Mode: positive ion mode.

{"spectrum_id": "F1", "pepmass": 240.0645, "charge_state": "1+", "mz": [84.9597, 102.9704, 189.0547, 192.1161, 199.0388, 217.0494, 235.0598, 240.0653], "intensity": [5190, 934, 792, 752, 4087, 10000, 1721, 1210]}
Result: Probably not a sample metabolite as such: calcium adduct ion, CaC8H14N3O3+. Confidence 0.84. RT 349 s.

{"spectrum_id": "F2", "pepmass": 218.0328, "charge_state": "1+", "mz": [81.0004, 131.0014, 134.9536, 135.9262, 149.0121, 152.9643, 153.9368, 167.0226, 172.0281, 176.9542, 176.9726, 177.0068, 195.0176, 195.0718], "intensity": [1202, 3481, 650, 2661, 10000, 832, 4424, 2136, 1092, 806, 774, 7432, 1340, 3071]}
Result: Likely metal adduct ion. A better scan would help confirm this. Confidence 0.81. RT 349 s.

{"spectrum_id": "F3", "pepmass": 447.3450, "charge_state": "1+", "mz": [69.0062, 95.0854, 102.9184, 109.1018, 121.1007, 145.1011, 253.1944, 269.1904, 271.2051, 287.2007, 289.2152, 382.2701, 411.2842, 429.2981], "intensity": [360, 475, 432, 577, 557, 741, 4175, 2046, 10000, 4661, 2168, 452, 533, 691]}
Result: Tentative composition C28H47O4+. Confidence 0.58. RT 350 s.
Peaks:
m/z 95.0854 C7H11+
m/z 109.1018 C8H13+
m/z 121.1007 C9H13+
m/z 145.1011 C11H13+
m/z 271.2051 C19H27O+
m/z 287.2007 C19H27O2+
m/z 289.2152 C19H29O2+

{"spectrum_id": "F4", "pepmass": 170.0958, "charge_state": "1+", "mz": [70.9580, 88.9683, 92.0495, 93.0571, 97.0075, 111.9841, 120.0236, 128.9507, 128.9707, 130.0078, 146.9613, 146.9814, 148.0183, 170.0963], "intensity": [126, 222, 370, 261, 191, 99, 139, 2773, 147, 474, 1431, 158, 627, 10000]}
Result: Tentative composition C12H12N+. RT 350 s.

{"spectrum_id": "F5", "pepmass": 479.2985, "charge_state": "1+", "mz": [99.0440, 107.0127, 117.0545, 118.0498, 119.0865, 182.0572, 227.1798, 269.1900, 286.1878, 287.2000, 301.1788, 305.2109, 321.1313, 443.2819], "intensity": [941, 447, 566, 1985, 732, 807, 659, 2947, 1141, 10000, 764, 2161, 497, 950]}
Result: Likely formula C27H42O7 ([M+H]+, ion C27H43O7+). Confidence 0.83. RT 350 s.
Peaks:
m/z 99.0440 C5H7O2+
m/z 117.0545 C5H9O3+
m/z 227.1798 C17H23+
m/z 269.1900 C19H25O+
m/z 287.2000 C19H27O2+
m/z 301.1788 C19H25O3+
m/z 305.2109 C19H29O3+

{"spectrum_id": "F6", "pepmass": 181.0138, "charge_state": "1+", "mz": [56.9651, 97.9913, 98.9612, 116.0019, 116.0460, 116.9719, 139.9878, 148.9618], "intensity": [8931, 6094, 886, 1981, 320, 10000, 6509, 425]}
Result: Likely inorganic or metal-containing ion. Confidence 0.80. RT 350 s.

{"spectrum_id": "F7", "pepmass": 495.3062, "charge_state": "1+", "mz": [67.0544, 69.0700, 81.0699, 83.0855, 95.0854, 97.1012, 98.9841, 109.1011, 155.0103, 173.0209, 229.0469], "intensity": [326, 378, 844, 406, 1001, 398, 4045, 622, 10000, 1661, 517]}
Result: Likely formula C24H47O8P ([M+H]+, ion C24H48O8P+). Class: Glycerophospholipids. Confidence 0.99. RT 351 s.
Peaks:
m/z 81.0699 C6H9+
m/z 83.0855 C6H11+
m/z 95.0854 C7H11+
m/z 98.9841 H4O4P+
m/z 109.1011 C8H13+
m/z 155.0103 C3H8O5P+
m/z 173.0209 C3H10O6P+
m/z 229.0469 C6H14O7P+

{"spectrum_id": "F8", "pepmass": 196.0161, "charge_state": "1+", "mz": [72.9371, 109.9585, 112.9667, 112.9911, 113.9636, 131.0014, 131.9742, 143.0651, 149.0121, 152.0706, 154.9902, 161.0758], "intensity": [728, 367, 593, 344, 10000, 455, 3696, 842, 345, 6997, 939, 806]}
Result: Probably not a sample metabolite as such: iron adduct ion, FeC6H10N3O+. Confidence 0.86. RT 351 s.

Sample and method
Sample origin: Equus quagga boehmi
Acquired on: Q Exactive
Study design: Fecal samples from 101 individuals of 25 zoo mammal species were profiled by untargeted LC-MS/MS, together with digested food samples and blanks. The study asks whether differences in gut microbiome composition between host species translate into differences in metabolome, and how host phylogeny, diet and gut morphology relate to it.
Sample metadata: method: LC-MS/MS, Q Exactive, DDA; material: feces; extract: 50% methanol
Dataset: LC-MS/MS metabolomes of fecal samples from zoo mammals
Keywords: Feces
Accession: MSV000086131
